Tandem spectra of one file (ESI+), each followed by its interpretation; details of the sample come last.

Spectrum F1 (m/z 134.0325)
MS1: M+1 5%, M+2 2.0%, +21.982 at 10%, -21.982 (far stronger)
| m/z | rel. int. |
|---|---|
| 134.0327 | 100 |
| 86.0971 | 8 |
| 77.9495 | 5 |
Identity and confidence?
Ion formula C4H5N3NaO+; adduct and structure open. Another ion of the same compound would help confirm this. Eluted at 454 s. Energy setting: 35.

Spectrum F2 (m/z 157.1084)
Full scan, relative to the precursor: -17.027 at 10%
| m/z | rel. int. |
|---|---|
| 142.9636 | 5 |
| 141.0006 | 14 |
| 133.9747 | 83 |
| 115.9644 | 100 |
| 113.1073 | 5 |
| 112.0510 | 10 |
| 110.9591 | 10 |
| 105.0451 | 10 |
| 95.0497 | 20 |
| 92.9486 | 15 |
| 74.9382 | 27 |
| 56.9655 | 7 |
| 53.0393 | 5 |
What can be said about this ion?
By mass alone: 113.1073 C6H13N2+, 112.0510 C4H6N3O+. No confident formula. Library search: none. Eluted at 443 s. Energy setting: 35.

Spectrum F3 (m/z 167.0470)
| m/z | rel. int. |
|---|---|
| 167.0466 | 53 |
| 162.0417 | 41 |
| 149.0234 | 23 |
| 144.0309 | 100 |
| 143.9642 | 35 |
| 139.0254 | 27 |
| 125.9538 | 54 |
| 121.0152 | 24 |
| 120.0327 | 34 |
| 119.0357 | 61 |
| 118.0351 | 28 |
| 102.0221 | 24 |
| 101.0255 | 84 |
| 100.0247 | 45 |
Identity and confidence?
No confident formula. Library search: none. The spectrum may be mixed. Eluted at 444 s. Energy setting: 35.

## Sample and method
Mass spectrometer: Q Exactive
Study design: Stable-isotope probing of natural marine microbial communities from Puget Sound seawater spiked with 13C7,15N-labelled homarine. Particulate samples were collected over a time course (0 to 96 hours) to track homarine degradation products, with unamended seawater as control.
Method: HILIC positive mode DDA
Material: standard mix of compounds in water
Run type: standard
This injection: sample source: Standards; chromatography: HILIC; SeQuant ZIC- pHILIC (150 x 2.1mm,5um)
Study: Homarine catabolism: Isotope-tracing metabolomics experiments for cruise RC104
